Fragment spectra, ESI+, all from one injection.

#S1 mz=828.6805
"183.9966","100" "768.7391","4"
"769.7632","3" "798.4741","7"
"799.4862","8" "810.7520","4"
Ion formula C48H95NO7P+; adduct and structure open. This scan alone may not settle the call. Some main peaks are unassigned, so the spectrum may be mixed. It comes off at 24.2 min.

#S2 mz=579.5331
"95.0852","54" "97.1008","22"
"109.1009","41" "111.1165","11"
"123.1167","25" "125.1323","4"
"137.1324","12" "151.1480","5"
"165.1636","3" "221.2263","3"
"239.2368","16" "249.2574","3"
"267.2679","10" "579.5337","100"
Tentative composition C37H71O4+. It comes off at 24.2 min.
Peak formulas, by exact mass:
  95.0852 = C7H11+
  97.1008 = C7H13+
  109.1009 = C8H13+
  111.1165 = C8H15+
  123.1167 = C9H15+
  125.1323 = C9H17+
  137.1324 = C10H17+
  151.1480 = C11H19+
  165.1636 = C12H21+
  221.2263 = C16H29+
  239.2368 = C16H31O+
  249.2574 = C18H33+
  267.2679 = C18H35O+
  579.5337 = precursor

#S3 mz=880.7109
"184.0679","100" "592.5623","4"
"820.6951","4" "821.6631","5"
Tentative composition C52H99NO7P+. Some main peaks are unassigned, so the spectrum may be mixed. It comes off at 24.3 min.

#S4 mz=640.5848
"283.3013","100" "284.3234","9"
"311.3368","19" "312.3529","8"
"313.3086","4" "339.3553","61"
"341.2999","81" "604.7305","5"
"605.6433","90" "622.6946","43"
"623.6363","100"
Tentative composition C39H78NO5+. Some main peaks are unassigned, so the spectrum may be mixed. It comes off at 24.3 min.

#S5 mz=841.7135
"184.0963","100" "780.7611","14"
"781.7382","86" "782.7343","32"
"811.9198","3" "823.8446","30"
Tentative composition C49H98N2O6P+. This scan alone may not settle the call. It comes off at 24.3 min.

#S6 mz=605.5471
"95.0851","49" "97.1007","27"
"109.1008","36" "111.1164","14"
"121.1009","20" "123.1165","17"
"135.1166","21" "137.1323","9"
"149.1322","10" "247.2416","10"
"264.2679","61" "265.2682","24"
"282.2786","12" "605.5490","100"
Tentative composition C39H73O4+. This scan alone may not settle the call. (p = 0.71). It comes off at 24.4 min.
Peak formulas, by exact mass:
  95.0851 = C7H11+
  97.1007 = C7H13+
  109.1008 = C8H13+
  111.1164 = C8H15+
  121.1009 = C9H13+
  123.1165 = C9H15+
  135.1166 = C10H15+
  137.1323 = C10H17+
  149.1322 = C11H17+
  247.2416 = C18H31+
  605.5490 = precursor

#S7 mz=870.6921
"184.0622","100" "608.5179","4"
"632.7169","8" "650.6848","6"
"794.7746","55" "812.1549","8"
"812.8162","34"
Tentative composition C50H97NO8P+. It comes off at 24.4 min.

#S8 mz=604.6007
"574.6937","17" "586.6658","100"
Tentative composition C40H78NO2+. This scan alone may not settle the call. Some main peaks are unassigned, so the spectrum may be mixed. It comes off at 24.5 min.

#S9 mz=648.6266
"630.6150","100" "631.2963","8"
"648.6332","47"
Likely formula C42H81NO3 ([M+H]+, ion C42H82NO3+). (p = 0.81). It comes off at 24.5 min.
Peak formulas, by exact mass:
  630.6150 = C42H80NO2+ (H2O lost)
  648.6332 = precursor

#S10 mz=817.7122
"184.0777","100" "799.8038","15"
Ion formula C47H98N2O6P+; adduct and structure open. This scan alone may not settle the call. It comes off at 24.6 min.

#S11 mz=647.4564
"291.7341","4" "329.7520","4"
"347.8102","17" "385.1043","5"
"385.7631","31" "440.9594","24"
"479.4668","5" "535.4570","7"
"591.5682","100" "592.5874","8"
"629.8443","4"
Ion formula C42H64O3P+; adduct and structure open. This scan alone may not settle the call. It comes off at 24.7 min.

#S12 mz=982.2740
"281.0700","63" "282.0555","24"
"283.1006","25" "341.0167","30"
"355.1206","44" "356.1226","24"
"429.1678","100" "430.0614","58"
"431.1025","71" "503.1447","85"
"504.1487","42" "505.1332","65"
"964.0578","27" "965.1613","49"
Tentative composition C43H52NO25+. This scan alone may not settle the call. (p = 0.73). It comes off at 24.8 min.
Peak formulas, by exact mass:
  283.1006 = C10H19O9+
  355.1206 = C23H17NO3+•
  429.1678 = C27H25O5+
  430.0614 = C16H16NO13+
  431.1025 = C14H23O15+
  503.1447 = C14H31O19+
  505.1332 = C24H25O12+

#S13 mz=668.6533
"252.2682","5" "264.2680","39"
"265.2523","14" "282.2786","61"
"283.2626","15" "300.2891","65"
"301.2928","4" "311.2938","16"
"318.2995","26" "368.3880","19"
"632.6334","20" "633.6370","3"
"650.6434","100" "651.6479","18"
Likely the lipid Cer 42:0;O3 (C42H85NO4, [M+H]+). (p = 0.75). It comes off at 24.8 min.
Peak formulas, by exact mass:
  252.2682 = C17H34N+
  264.2680 = C18H34N+
  265.2523 = C18H33O+
  282.2786 = C18H36NO+
  283.2626 = C18H35O2+
  300.2891 = C18H38NO2+
  311.2938 = C20H39O2+
  318.2995 = C18H40NO3+
  368.3880 = C24H50NO+
  632.6334 = C42H82NO2+ (2 H2O lost)
  650.6434 = C42H84NO3+ (H2O lost)

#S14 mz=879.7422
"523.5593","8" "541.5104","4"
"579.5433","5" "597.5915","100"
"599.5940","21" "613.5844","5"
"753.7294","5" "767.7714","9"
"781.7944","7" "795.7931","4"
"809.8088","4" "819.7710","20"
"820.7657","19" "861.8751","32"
Tentative composition C57H99O6+. This scan alone may not settle the call. It comes off at 24.9 min.

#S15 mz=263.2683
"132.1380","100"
Tentative composition C14H35N2O2+. (p = 0.74). It comes off at 24.9 min.
Peak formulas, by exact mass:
  132.1380 = C7H18NO+

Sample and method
Sample origin: Homo sapiens
Mass spectrometer: LTQ Velos ETD
Study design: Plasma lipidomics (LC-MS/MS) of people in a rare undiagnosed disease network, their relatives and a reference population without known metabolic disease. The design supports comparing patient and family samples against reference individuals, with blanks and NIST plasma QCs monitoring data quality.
Material: blood plasma
Method: LC-MS/MS lipidomics positive mode
Clinical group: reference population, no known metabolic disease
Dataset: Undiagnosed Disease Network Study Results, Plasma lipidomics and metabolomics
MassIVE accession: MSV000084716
